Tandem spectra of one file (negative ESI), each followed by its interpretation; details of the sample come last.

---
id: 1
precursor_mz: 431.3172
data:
  - [117.0339, 999, "C8H5O-"]
  - [161.0251, 226, "C9H5O3-"]
  - [431.3176, 532, "C27H43O4- precursor"]
Interpretation: Ion C27H43O4-, likely [M-H]- of C27H44O4; structure open. Estimated probability 0.99. Retention 9.0 min. Collision energy 30.

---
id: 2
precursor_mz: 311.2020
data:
  - [149.0969, 999, "C10H13O-"]
  - [183.0119, 211]
  - [311.1989, 72, "C21H27O2- precursor"]
Interpretation: Ion C21H27O2-, likely [M-H]- of C21H28O2; structure open. Estimated probability 0.78. Retention 9.2 min. Collision energy 30.
Chance of each structure for C21H28O2 [M-H]-: 2-[(3,5-diethyl-2-hydroxyphenyl)methyl]-4,6-diethylphenol, CCc1cc(CC)c(O)c(Cc2cc(CC)cc(CC)c2O)c1: 0.10; Cc1cc(Cc2cc(C)c(C(C)C)cc2O)c(O)cc1C(C)C: 0.07; 2-tert-butyl-6-[(3-tert-butyl-2-hydroxyphenyl)methyl]phenol, CC(C)(C)c1cccc(Cc2cccc(C(C)(C)C)c2O)c1O: 0.06; 4-tert-butyl-2-[(5-tert-butyl-2-hydroxyphenyl)methyl]phenol, CC(C)(C)c1ccc(O)c(Cc2cc(C(C)(C)C)ccc2O)c1: 0.06; none of these: 0.71

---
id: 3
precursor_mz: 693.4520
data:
  - [152.9936, 607]
  - [277.2182, 829, "C18H29O2-"]
  - [279.2331, 999, "C18H31O2-"]
Interpretation: Ion C39H66O8P-, likely [M-H]- of C39H67O8P; structure open. Estimated probability 0.99. Retention 9.1 min. Collision energy 30.

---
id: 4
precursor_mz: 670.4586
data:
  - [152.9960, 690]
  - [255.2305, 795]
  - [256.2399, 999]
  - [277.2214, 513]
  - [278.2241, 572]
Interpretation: A weak lead: PA 34:3, C37H67O8P, [M-H]-. The selected precursor is its M+1 isotope peak. Estimated probability 0.52. Retention 9.2 min. Collision energy 30.

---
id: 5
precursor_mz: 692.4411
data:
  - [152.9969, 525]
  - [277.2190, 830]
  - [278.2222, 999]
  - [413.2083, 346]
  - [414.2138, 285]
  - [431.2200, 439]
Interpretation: Tentative composition C39H64O8P-. The selected precursor is its M+1 isotope peak. Retention 9.1 min. Collision energy 30.

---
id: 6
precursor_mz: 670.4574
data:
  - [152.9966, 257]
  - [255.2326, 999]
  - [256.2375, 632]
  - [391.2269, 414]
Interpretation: Tentative composition C37H66O8P-. The selected precursor is its M+1 isotope peak. Estimated probability 0.52. Retention 8.8 min. Collision energy 30.

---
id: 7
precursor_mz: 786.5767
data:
  - [560.5128, 282]
  - [740.5686, 999, "C42H78NO9-"]
Interpretation: The ion is C43H80NO11-. Estimated probability 1.00. Retention 8.9 min. Collision energy 30.

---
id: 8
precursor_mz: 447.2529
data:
  - [279.0518, 95]
  - [279.2327, 999, "C18H31O2-"]
Interpretation: Tentatively CCCCCC=CCC=CCCCCCCCC(=O)OCC(O)COP(=O)(O)OC or a related isomer (C22H41O7P, [M-H]-). This scan alone may not settle the call. Estimated probability 0.51. Retention 9.1 min. Collision energy 30.
Chance of each structure for C22H41O7P [M-H]-: CCCCCC=CCC=CCCCCCCCC(=O)OCC(O)COP(=O)(O)OC: 0.51; CCCCCC=CCC=CCCCCCCCC(=O)OC(CO)COP(=O)(O)OC (in silico): 0.05; none of these: 0.44

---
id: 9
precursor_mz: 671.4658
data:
  - [152.9962, 999, "C3H6O5P-"]
  - [255.2336, 935, "C16H31O2-"]
  - [269.1727, 238]
Interpretation: Ion C37H68O8P-, likely [M-H]- of C37H69O8P; structure open. Likely class: Glycerophospholipids. Estimated probability 0.81. Retention 9.2 min. Collision energy 30.

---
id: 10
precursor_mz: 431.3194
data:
  - [117.0338, 999, "C8H5O-"]
  - [161.0252, 187, "C9H5O3-"]
  - [431.3162, 877, "C27H43O4- precursor"]
Interpretation: Ion C27H43O4-, likely [M-H]- of C27H44O4; structure open. Estimated probability 0.99. Retention 9.1 min. Collision energy 30.

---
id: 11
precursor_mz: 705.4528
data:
  - [224.6439, 75]
  - [277.2181, 999, "C18H29O2-"]
  - [404.5504, 31]
  - [410.5994, 27]
  - [705.4564, 80, "C40H66O8P- precursor"]
Interpretation: Tentatively CCC=CCC=CCC=CCCCCCCCC(=O)OCC(COP(=O)(O)OC)OC(=O)CCCCCCCC=CCC=CCC=CCC or a related isomer (C40H67O8P, [M-H]-). This scan alone may not settle the call. Estimated probability 0.70. Retention 9.0 min. Collision energy 30.
Chance of each structure for C40H67O8P [M-H]-: CCC=CCC=CCC=CCCCCCCCC(=O)OCC(COP(=O)(O)OC)OC(=O)CCCCCCCC=CCC=CCC=CCC: 0.18; none of these: 0.82

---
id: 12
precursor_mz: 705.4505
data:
  - [121.7088, 55]
  - [133.7092, 100]
  - [275.1990, 160, "C16H28NaO2-"]
  - [277.2175, 999, "C18H29O2-"]
  - [669.6060, 114]
Interpretation: Likely the lipid PA 35:3 (C38H69O8P, [M+Na-2H]-). Another ion of the same compound would help confirm this. Estimated probability 0.81. Retention 9.1 min. Collision energy 30.

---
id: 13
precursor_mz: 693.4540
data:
  - [277.2171, 999, "C18H29O2-"]
  - [279.2319, 495, "C18H31O2-"]
  - [415.2242, 378, "C21H36O6P-"]
Interpretation: Ion C39H66O8P-, likely [M-H]- of C39H67O8P; structure open. Estimated probability 0.75. Retention 8.8 min. Collision energy 30.

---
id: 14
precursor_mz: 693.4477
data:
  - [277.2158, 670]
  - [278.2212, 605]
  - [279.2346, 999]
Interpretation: The ion is C37H67NaO8P-. Likely class: Glycerophospholipids. Another ion of the same compound would help confirm this. Estimated probability 0.98. Retention 8.9 min. Collision energy 30.

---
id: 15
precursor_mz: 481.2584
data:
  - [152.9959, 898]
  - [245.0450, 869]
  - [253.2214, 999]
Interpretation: The ion is C22H42O9P-. Retention 9.1 min. Collision energy 30.

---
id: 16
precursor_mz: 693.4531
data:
  - [277.2177, 902, "C18H29O2-"]
  - [279.2326, 999, "C18H31O2-"]
Interpretation: Ion C39H66O8P-, likely [M-H]- of C39H67O8P; structure open. Estimated probability 0.96. Retention 9.3 min. Collision energy 30.

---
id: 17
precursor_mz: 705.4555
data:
  - [275.2020, 76, "C18H27O2-"]
  - [277.2175, 999, "C18H29O2-"]
  - [279.2360, 234]
  - [447.2569, 101]
Interpretation: Tentative composition C40H66O8P-. Estimated probability 0.60. Retention 9.1 min. Collision energy 30.
Chance of each structure for C40H67O8P [M-H]-: CCCCCC=CCC=CCC=CCCCCC(=O)OCC(COP(=O)(O)OC)OC(=O)CCCCC=CCC=CCC=CCCCCC (in silico): 0.08; none of these: 0.92

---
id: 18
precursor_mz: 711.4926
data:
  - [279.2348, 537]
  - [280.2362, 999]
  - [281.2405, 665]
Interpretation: Tentative composition C40H70O8P-. The selected precursor is its M+2 isotope peak. Retention 9.0 min. Collision energy 30.

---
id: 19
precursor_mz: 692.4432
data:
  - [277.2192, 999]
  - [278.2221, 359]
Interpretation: Tentative composition C39H64O8P-. The selected precursor is its M+1 isotope peak. Retention 9.3 min. Collision energy 30.

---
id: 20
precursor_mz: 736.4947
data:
  - [277.2186, 851]
  - [279.2328, 999, "C18H31O2-"]
  - [736.4888, 742, "C41H71NO8P- precursor"]
Interpretation: Ion C41H71NO8P-, likely [M-H]- of C41H72NO8P; structure open. Likely class: Glycerophospholipids. Estimated probability 1.00. Retention 9.3 min. Collision energy 30.

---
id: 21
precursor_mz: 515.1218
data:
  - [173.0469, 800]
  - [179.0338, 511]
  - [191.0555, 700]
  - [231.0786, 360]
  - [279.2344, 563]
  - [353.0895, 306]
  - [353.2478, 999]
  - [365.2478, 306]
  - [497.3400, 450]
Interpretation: Ion C25H23O12-, likely [M-H]- of C25H24O12; structure open. The spectrum may be mixed. Retention 8.8 min. Collision energy 30.

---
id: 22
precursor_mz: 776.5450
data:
  - [560.5077, 174, "C38H69Cl-•"]
  - [740.5688, 999, "C42H78NO9-"]
Interpretation: A weak lead: HexCer 36:2;O3, C42H79NO9, [M+Cl]-. Estimated probability 0.57. Retention 8.7 min. Collision energy 30.

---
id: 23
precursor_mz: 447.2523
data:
  - [279.2332, 999, "C18H31O2-"]
  - [279.3594, 123]
  - [279.5118, 88]
Interpretation: Tentative composition C22H40O7P-. This scan alone may not settle the call. Estimated probability 0.79. Retention 8.8 min. Collision energy 30.
Chance of each structure for C22H41O7P [M-H]-: CCCCCC=CCC=CCCCCCCCC(=O)OCC(O)COP(=O)(O)OC: 0.30; none of these: 0.70

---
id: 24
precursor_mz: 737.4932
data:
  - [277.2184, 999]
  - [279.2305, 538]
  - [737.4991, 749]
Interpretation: A weak lead: PE 36:5, C41H72NO8P, [M-H]-. The selected precursor is its M+1 isotope peak. Estimated probability 0.57. Retention 9.2 min. Collision energy 30.

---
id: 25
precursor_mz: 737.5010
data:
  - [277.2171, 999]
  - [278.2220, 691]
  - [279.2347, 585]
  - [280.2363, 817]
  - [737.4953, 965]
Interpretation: Tentative composition C41H71NO8P-. The selected precursor is its M+1 isotope peak. Retention 8.8 min. Collision energy 30.

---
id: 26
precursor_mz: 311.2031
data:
  - [149.0970, 999, "C10H13O-"]
  - [183.0121, 186]
Interpretation: Ion C21H27O2-, likely [M-H]- of C21H28O2; structure open. Estimated probability 0.78. Retention 8.8 min. Collision energy 30.
Chance of each structure for C21H28O2 [M-H]-: 2-[(3,5-diethyl-2-hydroxyphenyl)methyl]-4,6-diethylphenol, CCc1cc(CC)c(O)c(Cc2cc(CC)cc(CC)c2O)c1: 0.10; Cc1cc(Cc2cc(C)c(C(C)C)cc2O)c(O)cc1C(C)C: 0.07; 2-tert-butyl-6-[(3-tert-butyl-2-hydroxyphenyl)methyl]phenol, CC(C)(C)c1cccc(Cc2cccc(C(C)(C)C)c2O)c1O: 0.06; 4-tert-butyl-2-[(5-tert-butyl-2-hydroxyphenyl)methyl]phenol, CC(C)(C)c1ccc(O)c(Cc2cc(C(C)(C)C)ccc2O)c1: 0.06; none of these: 0.71

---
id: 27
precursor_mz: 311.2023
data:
  - [149.0967, 999, "C10H13O-"]
  - [183.0115, 172]
  - [311.2066, 66]
Interpretation: Ion C21H27O2-, likely [M-H]- of C21H28O2; structure open. Likely class: Benzene and substituted derivatives. Estimated probability 0.78. Retention 9.1 min. Collision energy 30.
Chance of each structure for C21H28O2 [M-H]-: 2-[(3,5-diethyl-2-hydroxyphenyl)methyl]-4,6-diethylphenol, CCc1cc(CC)c(O)c(Cc2cc(CC)cc(CC)c2O)c1: 0.10; Cc1cc(Cc2cc(C)c(C(C)C)cc2O)c(O)cc1C(C)C: 0.07; 2-tert-butyl-6-[(3-tert-butyl-2-hydroxyphenyl)methyl]phenol, CC(C)(C)c1cccc(Cc2cccc(C(C)(C)C)c2O)c1O: 0.06; 4-tert-butyl-2-[(5-tert-butyl-2-hydroxyphenyl)methyl]phenol, CC(C)(C)c1ccc(O)c(Cc2cc(C(C)(C)C)ccc2O)c1: 0.06; none of these: 0.71

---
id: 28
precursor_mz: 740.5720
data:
  - [279.2328, 999, "C18H31O2-"]
  - [281.2491, 515, "C18H33O2-"]
Interpretation: Ion C42H78NO9-, likely [M-H]- of C42H79NO9; structure open. This scan alone may not settle the call. Estimated probability 0.75. Retention 8.8 min. Collision energy 30.

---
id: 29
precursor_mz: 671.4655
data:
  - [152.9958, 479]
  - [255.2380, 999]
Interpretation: The ion is C37H68O8P-. This scan alone may not settle the call. Much of the strong signal is not assigned to this ion. Retention 9.0 min. Collision energy 30.

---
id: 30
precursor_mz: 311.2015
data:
  - [149.0968, 999, "C10H13O-"]
  - [183.0117, 180]
  - [309.0778, 29]
Interpretation: Ion C21H27O2-, likely [M-H]- of C21H28O2; structure open. Estimated probability 0.87. Retention 8.9 min. Collision energy 30.

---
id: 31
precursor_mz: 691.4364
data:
  - [277.2174, 999, "C18H29O2-"]
  - [413.2083, 860, "C21H34O6P-"]
Interpretation: The ion is C39H64O8P-. Likely class: Glycerophospholipids. Estimated probability 0.94. Retention 8.9 min. Collision energy 30.

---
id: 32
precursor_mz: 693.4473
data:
  - [152.9962, 424, "C3H6O5P-"]
  - [277.2161, 999, "C18H29O2-"]
  - [413.2045, 433]
Interpretation: Likely the lipid PA 36:5 (C39H67O8P, [M-H]-). This scan alone may not settle the call. Estimated probability 0.75. Retention 9.2 min. Collision energy 30.

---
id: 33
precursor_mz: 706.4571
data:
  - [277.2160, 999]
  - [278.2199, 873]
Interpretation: Tentatively CCC=CCC=CCC=CCCCCCCCC(=O)OCC(COP(=O)(O)OC)OC(=O)CCCCCCCC=CCC=CCC=CCC or a related isomer (C40H67O8P, [M-H]-). The selected precursor is its M+1 isotope peak. Estimated probability 0.69. Retention 9.0 min. Collision energy 30.

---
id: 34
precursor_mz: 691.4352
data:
  - [152.9955, 226, "C3H6O5P-"]
  - [277.2166, 999, "C18H29O2-"]
  - [400.5511, 41]
  - [413.2099, 263, "C21H34O6P-"]
Interpretation: The ion is C39H64O8P-. Estimated probability 1.00. Retention 9.2 min. Collision energy 30.

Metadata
Sample origin: Ipomoea batatas
Acquired on: Shimadzu LCMS-9030
Material: leaves
Method: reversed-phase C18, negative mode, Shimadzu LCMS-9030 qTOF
Strain: Atacama
Extract: 80% methanol
This injection: sample source: leaves Biological Replication; chromatography: Reversed phase; Shim pack Velox C18 (100 x 2.1 mm, 2.7 um)
Data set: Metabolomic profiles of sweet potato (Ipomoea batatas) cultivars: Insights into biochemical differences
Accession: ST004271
